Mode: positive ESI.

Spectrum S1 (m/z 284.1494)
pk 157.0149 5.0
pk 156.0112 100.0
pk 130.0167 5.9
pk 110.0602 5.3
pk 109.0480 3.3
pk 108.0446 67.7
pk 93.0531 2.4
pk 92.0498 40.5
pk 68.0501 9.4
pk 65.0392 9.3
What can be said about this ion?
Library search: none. No confident formula. Low-mass fragments fit 110.0602 C6H8NO+, 108.0446 C6H6NO+, 92.0498 C6H6N+, 68.0501 C4H6N+, 65.0392 C5H5+. tR 135 s.

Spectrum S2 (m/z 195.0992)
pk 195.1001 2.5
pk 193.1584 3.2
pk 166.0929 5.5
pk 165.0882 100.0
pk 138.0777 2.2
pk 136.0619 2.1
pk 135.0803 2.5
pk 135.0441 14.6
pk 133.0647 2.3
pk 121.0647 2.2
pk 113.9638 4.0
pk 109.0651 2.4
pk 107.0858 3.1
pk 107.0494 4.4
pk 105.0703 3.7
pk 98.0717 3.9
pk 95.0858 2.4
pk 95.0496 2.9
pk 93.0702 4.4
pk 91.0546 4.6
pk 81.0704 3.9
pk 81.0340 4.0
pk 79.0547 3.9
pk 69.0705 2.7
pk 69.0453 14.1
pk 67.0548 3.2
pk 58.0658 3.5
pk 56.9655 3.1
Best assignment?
Ion formula probably C9H16NaO3+. This spectrum alone may not be enough to confirm it. Estimated probability 0.70. tR 136 s.
Fragment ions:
  m/z 195.1001 precursor
  m/z 165.0882 C8H14NaO2+
  m/z 107.0494 C7H7O+
  m/z 93.0702 C7H9+
  m/z 91.0546 C7H7+

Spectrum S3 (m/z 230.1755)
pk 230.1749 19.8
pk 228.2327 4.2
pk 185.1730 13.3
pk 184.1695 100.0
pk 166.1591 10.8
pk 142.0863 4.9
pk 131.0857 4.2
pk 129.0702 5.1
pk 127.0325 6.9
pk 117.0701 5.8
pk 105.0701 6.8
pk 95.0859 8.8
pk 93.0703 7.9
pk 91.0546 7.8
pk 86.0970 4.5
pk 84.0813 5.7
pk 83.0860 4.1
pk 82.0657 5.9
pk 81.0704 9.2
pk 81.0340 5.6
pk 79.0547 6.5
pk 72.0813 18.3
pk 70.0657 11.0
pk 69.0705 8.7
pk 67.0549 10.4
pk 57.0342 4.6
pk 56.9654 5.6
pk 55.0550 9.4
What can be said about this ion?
C12H24NO3+; most likely C12H23NO3 as [M+H]+. No structure assigned. Likely class: Carboxylic acids and derivatives. Estimated probability 0.80. tR 136 s.
Fragment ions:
  m/z 230.1749 precursor
  m/z 184.1695 C11H22NO+
  m/z 166.1591 C11H20N+
  m/z 142.0863 C7H12NO2+
  m/z 131.0857 C10H11+
  m/z 117.0701 C9H9+
  m/z 105.0701 C8H9+
  m/z 95.0859 C7H11+
  m/z 93.0703 C7H9+
  m/z 91.0546 C7H7+
  m/z 86.0970 C5H12N+
  m/z 84.0813 C5H10N+
  m/z 83.0860 C6H11+
  m/z 82.0657 C5H8N+
  m/z 81.0704 C6H9+
  m/z 81.0340 C5H5O+
  m/z 79.0547 C6H7+
  m/z 72.0813 C4H10N+
  m/z 70.0657 C4H8N+
  m/z 69.0705 C5H9+
  m/z 67.0549 C5H7+
  m/z 57.0342 C3H5O+
  m/z 55.0550 C4H7+

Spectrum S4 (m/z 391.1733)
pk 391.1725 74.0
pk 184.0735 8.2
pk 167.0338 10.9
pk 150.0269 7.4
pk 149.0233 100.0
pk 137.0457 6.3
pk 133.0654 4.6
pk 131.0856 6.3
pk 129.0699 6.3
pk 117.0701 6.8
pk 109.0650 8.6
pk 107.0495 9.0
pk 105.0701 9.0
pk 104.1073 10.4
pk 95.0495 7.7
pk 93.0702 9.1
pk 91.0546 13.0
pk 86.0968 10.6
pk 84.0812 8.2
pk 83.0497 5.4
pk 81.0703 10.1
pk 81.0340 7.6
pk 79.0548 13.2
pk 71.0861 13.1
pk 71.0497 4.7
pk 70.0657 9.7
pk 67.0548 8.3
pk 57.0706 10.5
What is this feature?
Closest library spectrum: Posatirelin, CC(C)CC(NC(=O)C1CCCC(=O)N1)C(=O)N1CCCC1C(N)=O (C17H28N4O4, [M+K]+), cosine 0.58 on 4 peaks; too weak to name it. No confident formula. Low-mass fragments fit 131.0856 C10H11+, 129.0699 C10H9+, 117.0701 C9H9+, 109.0650 C7H9O+, 107.0495 C7H7O+, 105.0701 C8H9+, 104.1073 C5H14NO+, 95.0495 C6H7O+, 93.0702 C7H9+, 91.0546 C7H7+, 86.0968 C5H12N+, 84.0812 C5H10N+, 83.0497 C5H7O+, 81.0703 C6H9+, 81.0340 C5H5O+, 79.0548 C6H7+, 71.0861 C5H11+, 70.0657 C4H8N+, 67.0548 C5H7+, 57.0706 C4H9+. tR 137 s.

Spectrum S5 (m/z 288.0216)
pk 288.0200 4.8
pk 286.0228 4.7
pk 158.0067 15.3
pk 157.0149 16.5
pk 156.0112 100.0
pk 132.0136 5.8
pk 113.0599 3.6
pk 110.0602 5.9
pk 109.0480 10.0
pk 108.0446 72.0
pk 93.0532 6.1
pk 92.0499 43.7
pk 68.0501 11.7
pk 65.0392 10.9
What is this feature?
C10H11ClN3O3S+; most likely C10H10ClN3O3S as [M+H]+. No structure assigned. A better scan would help confirm this. Estimated probability 0.73. tR 137 s.
Fragment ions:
  m/z 288.0200 precursor
  m/z 156.0112 C6H6NO2S+
  m/z 110.0602 C6H8NO+
  m/z 108.0446 C6H6NO+
  m/z 92.0499 C6H6N+
  m/z 68.0501 C4H6N+
  m/z 65.0392 C5H5+
Structure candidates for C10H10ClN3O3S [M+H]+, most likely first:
  Cc1onc(NS(=O)(=O)c2ccc(N)cc2)c1Cl: 47%
  other: 53%

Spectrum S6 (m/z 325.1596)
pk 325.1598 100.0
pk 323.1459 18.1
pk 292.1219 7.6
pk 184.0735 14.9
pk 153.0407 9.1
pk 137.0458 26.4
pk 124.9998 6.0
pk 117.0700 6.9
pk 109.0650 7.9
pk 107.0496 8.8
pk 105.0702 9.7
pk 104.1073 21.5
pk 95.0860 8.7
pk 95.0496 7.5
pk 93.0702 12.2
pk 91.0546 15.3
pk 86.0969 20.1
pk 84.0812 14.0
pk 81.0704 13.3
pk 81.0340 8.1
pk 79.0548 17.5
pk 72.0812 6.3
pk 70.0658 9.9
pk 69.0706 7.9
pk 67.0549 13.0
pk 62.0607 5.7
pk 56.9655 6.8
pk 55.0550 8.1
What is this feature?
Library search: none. No confident formula. Low-mass fragments fit 117.0700 C9H9+, 109.0650 C7H9O+, 107.0496 C7H7O+, 105.0702 C8H9+, 104.1073 C5H14NO+, 95.0860 C7H11+, 95.0496 C6H7O+, 93.0702 C7H9+, 91.0546 C7H7+, 86.0969 C5H12N+, 84.0812 C5H10N+, 81.0704 C6H9+, 81.0340 C5H5O+, 79.0548 C6H7+, 72.0812 C4H10N+, 70.0658 C4H8N+, 69.0706 C5H9+, 67.0549 C5H7+, 62.0607 C2H8NO+, 55.0550 C4H7+. Possible markers: 104.1073 (choline), 91.0546 (benzyl or tropylium), 84.0812 (lysine or pipecolate immonium). tR 137 s.

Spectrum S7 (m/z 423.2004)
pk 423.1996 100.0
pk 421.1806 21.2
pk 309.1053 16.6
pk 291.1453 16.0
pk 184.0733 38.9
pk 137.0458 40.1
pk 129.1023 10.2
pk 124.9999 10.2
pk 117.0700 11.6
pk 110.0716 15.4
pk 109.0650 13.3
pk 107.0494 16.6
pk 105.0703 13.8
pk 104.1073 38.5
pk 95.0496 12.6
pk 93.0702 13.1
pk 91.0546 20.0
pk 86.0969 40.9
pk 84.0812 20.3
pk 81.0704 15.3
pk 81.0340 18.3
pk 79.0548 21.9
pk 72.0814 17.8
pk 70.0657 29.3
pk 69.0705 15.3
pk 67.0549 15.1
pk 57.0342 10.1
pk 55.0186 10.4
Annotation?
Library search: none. No confident formula. Low-mass fragments fit 117.0700 C9H9+, 110.0716 C5H8N3+, 109.0650 C7H9O+, 107.0494 C7H7O+, 105.0703 C8H9+, 104.1073 C5H14NO+, 95.0496 C6H7O+, 93.0702 C7H9+, 91.0546 C7H7+, 86.0969 C5H12N+, 84.0812 C5H10N+, 81.0704 C6H9+, 81.0340 C5H5O+, 79.0548 C6H7+, 72.0814 C4H10N+, 70.0657 C4H8N+, 69.0705 C5H9+, 67.0549 C5H7+, 57.0342 C3H5O+, 55.0186 C3H3O+. Possible markers: 110.0716 (histidine immonium), 104.1073 (choline), 91.0546 (benzyl or tropylium). tR 137 s.

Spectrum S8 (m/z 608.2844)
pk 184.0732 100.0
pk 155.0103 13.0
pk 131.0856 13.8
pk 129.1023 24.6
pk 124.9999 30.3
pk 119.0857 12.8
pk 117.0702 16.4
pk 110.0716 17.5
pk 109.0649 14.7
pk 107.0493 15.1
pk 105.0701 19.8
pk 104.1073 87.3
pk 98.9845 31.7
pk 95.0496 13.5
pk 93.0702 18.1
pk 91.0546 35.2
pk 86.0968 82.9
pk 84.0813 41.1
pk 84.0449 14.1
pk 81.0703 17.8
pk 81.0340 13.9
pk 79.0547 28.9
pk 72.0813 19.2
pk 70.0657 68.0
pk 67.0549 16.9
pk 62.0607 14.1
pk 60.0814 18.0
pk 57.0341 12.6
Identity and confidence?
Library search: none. No confident formula. Low-mass fragments fit 131.0856 C10H11+, 119.0857 C9H11+, 117.0702 C9H9+, 110.0716 C5H8N3+, 107.0493 C7H7O+, 105.0701 C8H9+, 104.1073 C5H14NO+, 95.0496 C6H7O+, 93.0702 C7H9+, 91.0546 C7H7+, 86.0968 C5H12N+, 84.0813 C5H10N+, 84.0449 C4H6NO+, 81.0703 C6H9+, 81.0340 C5H5O+, 79.0547 C6H7+, 72.0813 C4H10N+, 70.0657 C4H8N+, 67.0549 C5H7+, 62.0607 C2H8NO+, 60.0814 C3H10N+, 57.0341 C3H5O+. Possible markers: 110.0716 (histidine immonium), 104.1073 (choline), 91.0546 (benzyl or tropylium). tR 137 s.

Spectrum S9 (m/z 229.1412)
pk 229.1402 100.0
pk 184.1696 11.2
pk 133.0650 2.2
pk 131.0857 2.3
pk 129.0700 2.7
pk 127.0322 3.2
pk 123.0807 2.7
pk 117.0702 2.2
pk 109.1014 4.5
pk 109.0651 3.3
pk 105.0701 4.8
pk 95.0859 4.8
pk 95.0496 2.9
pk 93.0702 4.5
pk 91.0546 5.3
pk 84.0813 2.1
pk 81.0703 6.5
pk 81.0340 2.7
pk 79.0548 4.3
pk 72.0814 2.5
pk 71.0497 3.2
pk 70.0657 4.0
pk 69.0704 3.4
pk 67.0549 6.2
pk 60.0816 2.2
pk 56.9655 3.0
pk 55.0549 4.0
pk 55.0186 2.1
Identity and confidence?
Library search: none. No confident formula. Low-mass fragments fit 84.0813 C5H10N+, 72.0814 C4H10N+, 70.0657 C4H8N+, 60.0816 C3H10N+. Possible markers: 84.0813 (lysine or pipecolate immonium), 70.0657 (proline immonium). tR 138 s.

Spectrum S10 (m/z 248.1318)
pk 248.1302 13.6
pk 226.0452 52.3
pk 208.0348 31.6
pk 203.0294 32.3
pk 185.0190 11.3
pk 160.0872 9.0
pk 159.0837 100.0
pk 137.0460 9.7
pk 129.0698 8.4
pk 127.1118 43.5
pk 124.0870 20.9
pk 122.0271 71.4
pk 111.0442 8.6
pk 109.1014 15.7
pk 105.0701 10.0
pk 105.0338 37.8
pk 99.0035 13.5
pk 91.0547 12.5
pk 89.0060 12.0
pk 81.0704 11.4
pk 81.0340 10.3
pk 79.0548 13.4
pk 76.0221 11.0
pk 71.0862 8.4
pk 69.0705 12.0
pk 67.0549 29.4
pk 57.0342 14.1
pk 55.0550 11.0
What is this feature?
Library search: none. No confident formula. Low-mass fragments fit 109.1014 C8H13+, 81.0704 C6H9+, 71.0862 C5H11+, 69.0705 C5H9+, 67.0549 C5H7+, 57.0342 C3H5O+, 55.0550 C4H7+. tR 139 s.

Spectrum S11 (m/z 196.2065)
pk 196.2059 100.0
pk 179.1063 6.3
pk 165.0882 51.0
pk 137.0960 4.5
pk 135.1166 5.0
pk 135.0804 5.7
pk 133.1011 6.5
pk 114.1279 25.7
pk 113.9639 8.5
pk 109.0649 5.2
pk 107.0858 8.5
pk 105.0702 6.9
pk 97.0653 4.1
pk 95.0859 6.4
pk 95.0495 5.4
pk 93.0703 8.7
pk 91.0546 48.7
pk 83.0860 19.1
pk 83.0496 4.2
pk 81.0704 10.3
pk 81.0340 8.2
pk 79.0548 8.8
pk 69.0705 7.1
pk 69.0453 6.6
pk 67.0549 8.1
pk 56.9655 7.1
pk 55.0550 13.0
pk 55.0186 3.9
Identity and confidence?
C13H26N+; most likely C13H25N as [M+H]+. No structure assigned. tR 139 s.

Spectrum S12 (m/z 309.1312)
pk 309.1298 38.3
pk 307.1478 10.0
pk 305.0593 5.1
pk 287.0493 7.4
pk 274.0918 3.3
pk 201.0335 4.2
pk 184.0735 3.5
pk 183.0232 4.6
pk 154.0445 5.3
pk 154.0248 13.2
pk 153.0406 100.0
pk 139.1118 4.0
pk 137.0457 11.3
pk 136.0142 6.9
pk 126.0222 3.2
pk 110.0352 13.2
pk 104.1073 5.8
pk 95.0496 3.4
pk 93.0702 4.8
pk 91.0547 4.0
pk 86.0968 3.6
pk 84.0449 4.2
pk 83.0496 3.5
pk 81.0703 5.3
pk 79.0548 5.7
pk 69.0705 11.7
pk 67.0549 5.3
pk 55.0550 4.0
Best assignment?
C14H22NaO6+; most likely C14H22O6 as [M+Na]+. No structure assigned. Another ion of the same compound would help confirm this. Estimated probability 0.80. tR 139 s.
Fragment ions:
  m/z 309.1298 precursor
  m/z 153.0406 C4H9O6+
  m/z 139.1118 C9H15O+
  m/z 137.0457 C4H9O5+
  m/z 93.0702 C7H9+
  m/z 81.0703 C6H9+
  m/z 79.0548 C6H7+
  m/z 69.0705 C5H9+
  m/z 67.0549 C5H7+

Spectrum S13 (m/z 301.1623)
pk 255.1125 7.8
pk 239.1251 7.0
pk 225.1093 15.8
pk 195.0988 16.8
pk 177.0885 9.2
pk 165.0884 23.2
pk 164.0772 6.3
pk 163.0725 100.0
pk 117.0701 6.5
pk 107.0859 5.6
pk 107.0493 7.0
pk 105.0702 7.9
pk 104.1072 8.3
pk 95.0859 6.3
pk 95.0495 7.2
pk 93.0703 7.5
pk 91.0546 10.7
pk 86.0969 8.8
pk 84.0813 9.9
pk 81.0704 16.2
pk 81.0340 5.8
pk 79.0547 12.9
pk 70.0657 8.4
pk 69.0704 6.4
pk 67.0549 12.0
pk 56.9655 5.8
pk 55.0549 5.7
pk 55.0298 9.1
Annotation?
C11H21N6O4+; most likely C11H20N6O4 as [M+H]+. No structure assigned. A better scan would help confirm this. Estimated probability 0.85. tR 139 s.
Fragment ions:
  m/z 239.1251 C9H15N6O2+
  m/z 225.1093 C8H13N6O2+
  m/z 195.0988 C7H11N6O+
  m/z 107.0493 C7H7O+
  m/z 104.1072 C5H14NO+
  m/z 95.0859 C7H11+
  m/z 95.0495 C6H7O+
  m/z 93.0703 C7H9+
  m/z 91.0546 C7H7+
  m/z 86.0969 C5H12N+
  m/z 84.0813 C5H10N+
  m/z 81.0704 C6H9+
  m/z 81.0340 C5H5O+
  m/z 79.0547 C6H7+
  m/z 70.0657 C4H8N+
  m/z 69.0704 C5H9+
  m/z 67.0549 C5H7+
  m/z 55.0549 C4H7+
  m/z 55.0298 C2H3N2+
Structure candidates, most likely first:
  COCNc1nc(N(CO)COC)nc(N(CO)COC)n1 as [M+H-H2O]+: 15%
  COCNc1nc(NC(C)=O)nc(N(COC)COC)n1 as [M+H]+: 6%
  COCN(CO)c1nc(NCO)nc(N(COC)COC)n1 as [M+H-H2O]+: 5%
  COCNc1nc(N(C)COC)nc(N(C=O)COC)n1 as [M+H]+: 3%
  other: 71%

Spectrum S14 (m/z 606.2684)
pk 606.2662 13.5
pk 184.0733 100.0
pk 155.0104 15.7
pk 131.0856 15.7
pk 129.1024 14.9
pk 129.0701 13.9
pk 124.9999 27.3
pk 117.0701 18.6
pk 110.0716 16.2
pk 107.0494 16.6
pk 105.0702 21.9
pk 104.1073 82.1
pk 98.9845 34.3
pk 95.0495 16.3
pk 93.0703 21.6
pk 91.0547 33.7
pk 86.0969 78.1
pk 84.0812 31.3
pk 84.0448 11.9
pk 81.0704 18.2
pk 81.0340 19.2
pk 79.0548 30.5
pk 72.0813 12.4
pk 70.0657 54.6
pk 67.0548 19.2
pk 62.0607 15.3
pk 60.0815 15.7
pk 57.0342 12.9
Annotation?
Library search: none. No confident formula. Low-mass fragments fit 131.0856 C10H11+, 129.0701 C10H9+, 117.0701 C9H9+, 110.0716 C5H8N3+, 107.0494 C7H7O+, 105.0702 C8H9+, 104.1073 C5H14NO+, 95.0495 C6H7O+, 93.0703 C7H9+, 91.0547 C7H7+, 86.0969 C5H12N+, 84.0812 C5H10N+, 84.0448 C4H6NO+, 81.0704 C6H9+, 81.0340 C5H5O+, 79.0548 C6H7+, 72.0813 C4H10N+, 70.0657 C4H8N+, 67.0548 C5H7+, 62.0607 C2H8NO+, 60.0815 C3H10N+, 57.0342 C3H5O+. Possible markers: 110.0716 (histidine immonium), 104.1073 (choline), 91.0547 (benzyl or tropylium). tR 140 s.

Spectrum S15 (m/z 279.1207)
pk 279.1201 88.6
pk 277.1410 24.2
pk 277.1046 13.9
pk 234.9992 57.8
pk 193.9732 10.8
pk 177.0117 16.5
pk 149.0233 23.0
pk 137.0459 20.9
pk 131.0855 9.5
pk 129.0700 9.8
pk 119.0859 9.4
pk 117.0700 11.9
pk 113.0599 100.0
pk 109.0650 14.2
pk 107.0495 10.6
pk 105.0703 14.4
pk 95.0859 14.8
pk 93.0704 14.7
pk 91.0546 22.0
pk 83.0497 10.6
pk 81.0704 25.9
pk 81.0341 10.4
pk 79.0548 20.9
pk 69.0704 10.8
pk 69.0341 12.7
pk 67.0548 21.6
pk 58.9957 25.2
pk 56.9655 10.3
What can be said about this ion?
Ion formula probably C13H20NaO5+. Another ion of the same compound would help confirm this. Estimated probability 0.88. tR 140 s.
Fragment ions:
  m/z 279.1201 precursor
  m/z 149.0233 C8H5O3+
  m/z 131.0855 C10H11+
  m/z 129.0700 C10H9+
  m/z 119.0859 C9H11+
  m/z 117.0700 C9H9+
  m/z 113.0599 C6H9O2+
  m/z 109.0650 C7H9O+
  m/z 107.0495 C7H7O+
  m/z 105.0703 C8H9+
  m/z 95.0859 C7H11+
  m/z 93.0704 C7H9+
  m/z 91.0546 C7H7+
  m/z 83.0497 C5H7O+
  m/z 81.0704 C6H9+
  m/z 81.0341 C5H5O+
  m/z 79.0548 C6H7+
  m/z 69.0704 C5H9+
  m/z 69.0341 C4H5O+
  m/z 67.0548 C5H7+

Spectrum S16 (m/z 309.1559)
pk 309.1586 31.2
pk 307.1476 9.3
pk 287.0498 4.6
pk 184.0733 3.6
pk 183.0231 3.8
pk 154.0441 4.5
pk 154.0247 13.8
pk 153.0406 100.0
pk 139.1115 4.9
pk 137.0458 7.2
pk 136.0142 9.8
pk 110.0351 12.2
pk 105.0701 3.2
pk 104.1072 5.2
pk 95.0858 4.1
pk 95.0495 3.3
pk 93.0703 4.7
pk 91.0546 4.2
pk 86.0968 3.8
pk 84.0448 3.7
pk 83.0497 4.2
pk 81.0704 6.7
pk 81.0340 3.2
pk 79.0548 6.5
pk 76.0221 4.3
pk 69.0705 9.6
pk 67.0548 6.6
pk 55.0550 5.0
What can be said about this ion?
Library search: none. No confident formula. Low-mass fragments fit 110.0351 C4H4N3O+, 104.1072 C5H14NO+, 81.0704 C6H9+, 79.0548 C6H7+, 69.0705 C5H9+, 67.0548 C5H7+. tR 140 s.

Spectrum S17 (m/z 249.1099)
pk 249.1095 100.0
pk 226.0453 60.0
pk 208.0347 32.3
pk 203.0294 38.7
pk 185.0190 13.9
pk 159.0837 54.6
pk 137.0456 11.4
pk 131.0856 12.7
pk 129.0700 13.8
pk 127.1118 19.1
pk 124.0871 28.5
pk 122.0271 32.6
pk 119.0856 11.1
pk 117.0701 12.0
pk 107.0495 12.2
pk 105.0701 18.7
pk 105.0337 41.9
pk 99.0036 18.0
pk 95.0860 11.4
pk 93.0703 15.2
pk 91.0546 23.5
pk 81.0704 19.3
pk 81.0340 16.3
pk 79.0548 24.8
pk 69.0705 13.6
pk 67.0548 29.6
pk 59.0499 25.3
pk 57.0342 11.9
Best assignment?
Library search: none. No confident formula. Low-mass fragments fit 124.0871 C6H10N3+, 119.0856 C9H11+, 107.0495 C7H7O+, 105.0701 C8H9+, 95.0860 C7H11+, 93.0703 C7H9+, 91.0546 C7H7+, 81.0704 C6H9+, 81.0340 C5H5O+, 79.0548 C6H7+, 69.0705 C5H9+, 67.0548 C5H7+, 59.0499 C3H7O+, 57.0342 C3H5O+. Possible markers: 91.0546 (benzyl or tropylium). tR 140 s.

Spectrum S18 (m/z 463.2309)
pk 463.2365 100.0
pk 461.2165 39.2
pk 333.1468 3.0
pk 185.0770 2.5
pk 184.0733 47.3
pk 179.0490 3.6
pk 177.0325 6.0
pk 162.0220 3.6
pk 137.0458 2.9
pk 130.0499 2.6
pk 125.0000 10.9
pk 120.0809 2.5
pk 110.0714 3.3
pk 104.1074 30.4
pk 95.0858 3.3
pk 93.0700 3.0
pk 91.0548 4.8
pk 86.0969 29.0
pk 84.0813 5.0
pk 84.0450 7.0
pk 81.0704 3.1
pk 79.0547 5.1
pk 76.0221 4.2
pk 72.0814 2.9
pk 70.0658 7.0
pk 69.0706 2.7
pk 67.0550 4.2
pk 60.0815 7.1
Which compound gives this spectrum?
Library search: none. No confident formula. Low-mass fragments fit 130.0499 C5H8NO3+, 120.0809 C8H10N+, 110.0714 C5H8N3+, 104.1074 C5H14NO+, 95.0858 C7H11+, 93.0700 C7H9+, 91.0548 C7H7+, 86.0969 C5H12N+, 84.0813 C5H10N+, 84.0450 C4H6NO+, 81.0704 C6H9+, 79.0547 C6H7+, 72.0814 C4H10N+, 70.0658 C4H8N+, 69.0706 C5H9+, 67.0550 C5H7+, 60.0815 C3H10N+. Possible markers: 104.1074 (choline). tR 140 s.

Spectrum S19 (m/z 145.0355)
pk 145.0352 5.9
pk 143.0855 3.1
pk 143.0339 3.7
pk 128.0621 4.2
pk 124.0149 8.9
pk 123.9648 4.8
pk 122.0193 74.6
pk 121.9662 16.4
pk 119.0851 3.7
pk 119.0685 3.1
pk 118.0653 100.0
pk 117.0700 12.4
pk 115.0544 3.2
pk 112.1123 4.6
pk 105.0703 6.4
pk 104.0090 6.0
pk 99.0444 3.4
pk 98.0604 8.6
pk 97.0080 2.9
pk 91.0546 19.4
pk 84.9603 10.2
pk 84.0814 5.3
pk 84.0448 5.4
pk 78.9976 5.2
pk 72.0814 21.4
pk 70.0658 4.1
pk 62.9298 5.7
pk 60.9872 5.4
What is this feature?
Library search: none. No confident formula. Low-mass fragments fit 84.0448 C4H6NO+. tR 141 s.

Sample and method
Sample origin: Mus musculus
Mass spectrometer: Q Exactive
Preparation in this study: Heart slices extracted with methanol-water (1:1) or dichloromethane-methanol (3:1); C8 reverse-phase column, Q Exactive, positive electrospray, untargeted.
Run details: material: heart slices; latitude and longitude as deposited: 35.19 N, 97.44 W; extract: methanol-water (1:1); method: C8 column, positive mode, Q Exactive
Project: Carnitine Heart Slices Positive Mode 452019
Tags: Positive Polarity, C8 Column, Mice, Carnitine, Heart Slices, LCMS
